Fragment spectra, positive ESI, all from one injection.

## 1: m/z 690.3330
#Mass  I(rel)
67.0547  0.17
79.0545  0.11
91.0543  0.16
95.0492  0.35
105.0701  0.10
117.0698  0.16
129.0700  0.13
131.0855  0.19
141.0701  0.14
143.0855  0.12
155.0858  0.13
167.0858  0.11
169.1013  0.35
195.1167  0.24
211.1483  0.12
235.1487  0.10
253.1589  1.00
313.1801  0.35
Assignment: C32H52NO15+; most likely C32H48O15 as [M+NH4]+. No structure assigned. Elutes at 4.4 min.
Peak formulas, by exact mass: m/z 67.0547 C5H7+; m/z 79.0545 C6H7+; m/z 91.0543 C7H7+; m/z 95.0492 C6H7O+; m/z 105.0701 C8H9+; m/z 117.0698 C9H9+; m/z 129.0700 C10H9+; m/z 131.0855 C10H11+; m/z 141.0701 C11H9+; m/z 143.0855 C11H11+; m/z 155.0858 C12H11+; m/z 167.0858 C13H11+; m/z 169.1013 C13H13+; m/z 195.1167 C15H15+; m/z 211.1483 C16H19+; m/z 235.1487 C18H19+; m/z 253.1589 C18H21O+; m/z 313.1801 C20H25O3+

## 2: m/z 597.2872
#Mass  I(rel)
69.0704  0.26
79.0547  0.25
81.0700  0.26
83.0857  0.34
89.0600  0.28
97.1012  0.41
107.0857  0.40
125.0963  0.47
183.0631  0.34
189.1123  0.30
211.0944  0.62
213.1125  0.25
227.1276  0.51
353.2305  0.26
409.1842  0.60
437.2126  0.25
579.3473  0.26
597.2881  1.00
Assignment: Ion formula probably C28H46NaO12+. Elutes at 4.4 min.
Peak formulas, by exact mass: m/z 69.0704 C5H9+; m/z 79.0547 C6H7+; m/z 81.0700 C6H9+; m/z 83.0857 C6H11+; m/z 89.0600 C4H9O2+; m/z 97.1012 C7H13+; m/z 107.0857 C8H11+; m/z 125.0963 C8H13O+; m/z 183.0631 C7H12NaO4+; m/z 189.1123 C9H17O4+; m/z 211.0944 C9H16NaO4+; m/z 213.1125 C11H17O4+; m/z 227.1276 C12H19O4+; m/z 353.2305 C18H34NaO5+; m/z 409.1842 C19H30NaO8+ loss of C9H16O4; m/z 597.2881 precursor

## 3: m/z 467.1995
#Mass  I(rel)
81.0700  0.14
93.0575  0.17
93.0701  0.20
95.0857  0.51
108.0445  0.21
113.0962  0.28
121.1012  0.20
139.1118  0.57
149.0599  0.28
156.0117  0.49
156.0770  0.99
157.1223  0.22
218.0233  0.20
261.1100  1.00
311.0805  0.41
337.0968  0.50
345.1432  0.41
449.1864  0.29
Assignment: Low-mass fragments fit 157.1223 C9H17O2+, 156.0770 C6H10N3O2+, 139.1118 C9H15O+, 121.1012 C9H13+, 113.0962 C7H13O+, 108.0445 C6H6NO+, 95.0857 C7H11+, 93.0701 C7H9+, 81.0700 C6H9+. Elutes at 4.5 min.

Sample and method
Source: Homo sapiens
Mass spectrometer: Q Exactive
Study design: Swab samples from skin, nasal cavity, saliva and stool of a single patient with a Staphylococcus aureus device infection were profiled by untargeted metabolomics during bacteriophage therapy added to antibiotics. The design follows the patient over time to see whether metabolite profiles change during therapy.
Time: day 2
Clinical group: Staphylococcus aureus device infection
Material: skin swab
Method: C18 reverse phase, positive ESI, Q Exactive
Treatment: bacteriophage therapy with antibiotics
Extract: ethanol-water (1:1)
Project: Bacteriophage
Repository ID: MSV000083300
